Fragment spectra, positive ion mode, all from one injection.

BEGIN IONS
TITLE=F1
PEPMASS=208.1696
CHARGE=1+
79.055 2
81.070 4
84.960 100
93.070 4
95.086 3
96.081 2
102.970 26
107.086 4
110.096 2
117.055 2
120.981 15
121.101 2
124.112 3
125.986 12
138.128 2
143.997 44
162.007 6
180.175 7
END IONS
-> Best ion formula, uncertain: C13H22NO+. Another ion of the same compound would help confirm this. Some main peaks are unassigned, so the spectrum may be mixed. Observed at 496 s.

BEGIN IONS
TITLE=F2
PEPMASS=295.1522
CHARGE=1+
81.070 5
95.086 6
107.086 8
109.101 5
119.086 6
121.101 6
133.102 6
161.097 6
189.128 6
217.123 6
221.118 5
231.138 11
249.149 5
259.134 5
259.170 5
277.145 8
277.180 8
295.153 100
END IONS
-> Ion formula C14H24NaO5+; adduct and structure open. Another ion of the same compound would help confirm this. Estimated probability 0.97. Observed at 501 s.
Peak formulas, by exact mass: 295.153: C14H24NaO5+ (precursor) | 221.118: C13H17O3+ (loss of CH7NaO2) | 217.123: C14H17O2+ (loss of H7NaO3) | 189.128: C13H17O+ (loss of CH7NaO4) | 161.097: C11H13O+ (loss of C3H11NaO4) | 133.102: C10H13+ (loss of C4H11NaO5) | 121.101: C9H13+ (loss of C5H11NaO5) | 119.086: C9H11+ (loss of C5H13NaO5) | 109.101: C8H13+ (loss of C6H11NaO5) | 107.086: C8H11+ (loss of C6H13NaO5) | 95.086: C7H11+ | 81.070: C6H9+

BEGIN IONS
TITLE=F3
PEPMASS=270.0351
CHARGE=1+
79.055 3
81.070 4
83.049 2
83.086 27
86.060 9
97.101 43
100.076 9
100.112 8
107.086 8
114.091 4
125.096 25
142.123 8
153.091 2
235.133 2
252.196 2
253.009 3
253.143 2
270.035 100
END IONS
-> Ranked ion formulas (unconfirmed): C12H13ClNO2S+ (score 0.88, explains 77%). If right, neutral C12H12ClNO2S, [M+H]+. If C12H13ClNO2S+: assigned ions: 253.009 C12H10ClO2S+, 107.086 C8H11+, 100.076 C5H10NO+, 86.060 C4H8NO+, 83.086 C6H11+, 83.049 C5H7O+, 81.070 C6H9+, 79.055 C6H7+. Observed at 525 s.

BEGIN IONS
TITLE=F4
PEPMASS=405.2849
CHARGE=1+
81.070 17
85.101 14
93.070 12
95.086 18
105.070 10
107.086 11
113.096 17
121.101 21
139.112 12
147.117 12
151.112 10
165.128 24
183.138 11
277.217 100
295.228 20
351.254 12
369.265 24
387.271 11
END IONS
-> Tentatively the lipid MG 18:1;O3 (C21H40O7, [M+H]+). Estimated probability 0.54. Observed at 552 s.
Peak formulas, by exact mass: 369.265: C21H37O5+ (loss of 2 H2O) | 351.254: C21H35O4+ (loss of 3 H2O) | 295.228: C18H31O3+ (loss of C3H10O4) | 277.217: C18H29O2+ (loss of C3H12O5) | 183.138: C11H19O2+ | 165.128: C11H17O+ | 151.112: C10H15O+ | 147.117: C11H15+ | 139.112: C9H15O+ | 121.101: C9H13+ | 113.096: C7H13O+ | 107.086: C8H11+ | 105.070: C8H9+ | 95.086: C7H11+ | 93.070: C7H9+ | 85.101: C6H13+ | 81.070: C6H9+

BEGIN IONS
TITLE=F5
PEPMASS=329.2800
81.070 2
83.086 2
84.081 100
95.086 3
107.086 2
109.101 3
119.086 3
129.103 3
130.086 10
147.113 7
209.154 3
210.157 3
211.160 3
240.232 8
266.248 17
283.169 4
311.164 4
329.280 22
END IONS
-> [M+H]+ of C18H36N2O3; a weak lead is Lauroyl Lysine, CCCCCCCCCCCC(=O)NCCCCC(N)C(=O)O or something close to it. Class: Carboxylic acids and derivatives. Estimated probability 0.62. Observed at 554 s.
Peak formulas, by exact mass: 329.280: C18H37N2O3+ (precursor) | 266.248: C17H32NO+ (loss of CH5NO2) | 240.232: C15H30NO+ (loss of C3H7NO2) | 147.113: C6H15N2O2+ (loss of C12H22O) | 130.086: C6H12NO2+ (loss of C12H25NO) | 84.081: C5H10N+
Structure candidates for C18H36N2O3 [M+H]+, most likely first: Lauroyl Lysine, CCCCCCCCCCCC(=O)NCCCCC(N)C(=O)O 0.62 | Lys-C12:0, CCCCCCCCCCCC(=O)NC(CCCCN)C(=O)O 0.10 | something else 0.28

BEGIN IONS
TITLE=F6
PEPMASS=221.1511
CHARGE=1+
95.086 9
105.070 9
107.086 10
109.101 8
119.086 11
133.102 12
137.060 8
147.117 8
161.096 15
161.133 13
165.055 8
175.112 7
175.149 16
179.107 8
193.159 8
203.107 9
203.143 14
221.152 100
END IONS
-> Ion formula C12H22NaO2+; adduct and structure open. Another ion of the same compound would help confirm this. Observed at 586 s.

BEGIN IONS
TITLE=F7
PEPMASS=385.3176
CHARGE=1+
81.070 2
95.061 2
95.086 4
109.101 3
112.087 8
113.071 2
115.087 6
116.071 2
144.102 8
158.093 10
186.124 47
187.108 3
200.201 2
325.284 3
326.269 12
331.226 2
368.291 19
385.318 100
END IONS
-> Likely Ethyl lauroyl arginate, CCCCCCCCCCCC(=O)NC(CCCN=C(N)N)C(=O)OCC or a close isomer (C20H40N4O3, [M+H]+). Class: Carboxylic acids and derivatives. Estimated probability 0.76. Observed at 599 s.
Peak formulas, by exact mass: 385.318: C20H41N4O3+ (precursor) | 368.291: C20H38N3O3+ (loss of NH3) | 326.269: C19H36NO3+ (loss of CH5N3) | 325.284: C19H37N2O2+ (loss of CH4N2O) | 200.201: C12H26NO+ (loss of C8H15N3O2) | 187.108: C8H15N2O3+ (loss of C12H26N2) | 186.124: C8H16N3O2+ (loss of C12H25NO) | 158.093: C6H12N3O2+ | 144.102: C7H14NO2+ | 116.071: C5H10NO2+ | 115.087: C5H11N2O+ | 113.071: C5H9N2O+ | 112.087: C5H10N3+ | 109.101: C8H13+ | 95.086: C7H11+ | 95.061: C5H7N2+ | 81.070: C6H9+
Structure candidates for C20H40N4O3 [M+H]+, most likely first: Ethyl lauroyl arginate, CCCCCCCCCCCC(=O)NC(CCCN=C(N)N)C(=O)OCC 0.76 | something else 0.24

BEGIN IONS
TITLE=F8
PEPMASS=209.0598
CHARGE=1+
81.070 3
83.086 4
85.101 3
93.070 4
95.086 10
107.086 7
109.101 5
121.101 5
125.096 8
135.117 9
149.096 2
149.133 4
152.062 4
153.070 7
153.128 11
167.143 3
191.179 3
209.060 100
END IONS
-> Best ion formula, uncertain: C14H9O2+. Possibly formed in the source. Observed at 607 s.

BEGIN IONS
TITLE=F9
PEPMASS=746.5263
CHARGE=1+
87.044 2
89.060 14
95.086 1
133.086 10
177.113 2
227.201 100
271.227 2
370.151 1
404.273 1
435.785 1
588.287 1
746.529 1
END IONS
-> [M+NH4]+ of C36H72O14; a weak lead is CCCCCCCCCCCC(=O)OCCOCCOCCOCCOCCOCCOCCOCCOCCOCCOCCOCCO or something close to it. Estimated probability 0.52. Observed at 662 s.
Peak formulas, by exact mass: 746.529: C36H76NO14+ (precursor) | 227.201: C14H27O2+ | 133.086: C6H13O3+ | 89.060: C4H9O2+
Structure candidates for C36H72O14 [M+NH4]+, most likely first: CCCCCCCCCCCC(=O)OCCOCCOCCOCCOCCOCCOCCOCCOCCOCCOCCOCCO 0.41 | something else 0.59

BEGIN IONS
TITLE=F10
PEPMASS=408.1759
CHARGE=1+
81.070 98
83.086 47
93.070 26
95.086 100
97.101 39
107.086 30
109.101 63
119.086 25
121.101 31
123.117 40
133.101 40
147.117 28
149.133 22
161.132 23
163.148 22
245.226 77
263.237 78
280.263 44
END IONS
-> By mass alone: 163.148 C12H19+, 161.132 C12H17+, 149.133 C11H17+, 147.117 C11H15+, 133.101 C10H13+, 123.117 C9H15+, 121.101 C9H13+, 119.086 C9H11+, 109.101 C8H13+, 107.086 C8H11+, 97.101 C7H13+, 95.086 C7H11+, 93.070 C7H9+, 83.086 C6H11+, 81.070 C6H9+. Ranked ion formulas (unconfirmed): C22H31ClNO2S+ (score 0.19, explains 95%). Observed at 669 s.

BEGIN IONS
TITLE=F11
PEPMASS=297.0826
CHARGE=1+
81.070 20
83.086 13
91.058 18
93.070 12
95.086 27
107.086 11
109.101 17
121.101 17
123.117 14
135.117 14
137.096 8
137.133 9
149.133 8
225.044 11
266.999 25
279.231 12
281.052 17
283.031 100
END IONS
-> Reads as metal adduct ion. This scan alone may not settle the call. Estimated probability 0.75. Observed at 680 s.

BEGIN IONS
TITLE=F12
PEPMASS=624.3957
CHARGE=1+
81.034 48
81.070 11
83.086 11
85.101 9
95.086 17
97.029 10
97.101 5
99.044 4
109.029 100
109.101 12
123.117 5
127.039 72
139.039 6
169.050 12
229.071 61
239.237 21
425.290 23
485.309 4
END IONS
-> [M+NH4]+ of C30H54O12; a weak lead is CCCCCCCCCCCCCCCC(=O)OC1C(O)C(COC(C)=O)OC(OCC(O)C(O)CO)C1OC(C)=O or something close to it. Estimated probability 0.52. Observed at 685 s.
Peak formulas, by exact mass: 239.237: C16H31O+ | 229.071: C10H13O6+ | 169.050: C8H9O4+ | 139.039: C7H7O3+ | 127.039: C6H7O3+ | 123.117: C9H15+ | 109.101: C8H13+ | 109.029: C6H5O2+ | 97.101: C7H13+ | 97.029: C5H5O2+ | 95.086: C7H11+ | 85.101: C6H13+ | 83.086: C6H11+ | 81.070: C6H9+ | 81.034: C5H5O+
Structure candidates for C30H54O12 [M+NH4]+, most likely first: CCCCCCCCCCCCCCCC(=O)OC1C(O)C(COC(C)=O)OC(OCC(O)C(O)CO)C1OC(C)=O 0.09 | CCCCCCCCCCCCCCCC(=O)OC1C(OC(C)=O)C(CO)OC(OCC(O)C(O)CO)C1OC(C)=O (in silico) 0.03 | something else 0.88

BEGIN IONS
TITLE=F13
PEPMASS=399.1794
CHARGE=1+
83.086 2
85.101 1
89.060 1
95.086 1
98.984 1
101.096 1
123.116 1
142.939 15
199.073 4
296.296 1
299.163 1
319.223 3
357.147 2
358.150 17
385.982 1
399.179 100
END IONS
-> Losses from the precursor: SO3 to 319.223. By mass alone: 101.096 C6H13O+, 95.086 C7H11+, 89.060 C4H9O2+, 85.101 C6H13+, 83.086 C6H11+. Observed at 741 s.

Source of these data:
Source given for the study: environmental samples
MS platform: Q Exactive
Preparation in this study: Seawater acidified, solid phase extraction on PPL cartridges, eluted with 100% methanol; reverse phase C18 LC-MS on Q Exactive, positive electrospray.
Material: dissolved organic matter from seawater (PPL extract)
Extract: solid phase extraction (PPL), methanol
Method: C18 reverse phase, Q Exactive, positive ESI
Study: Lab ETNP 2017 and 2018
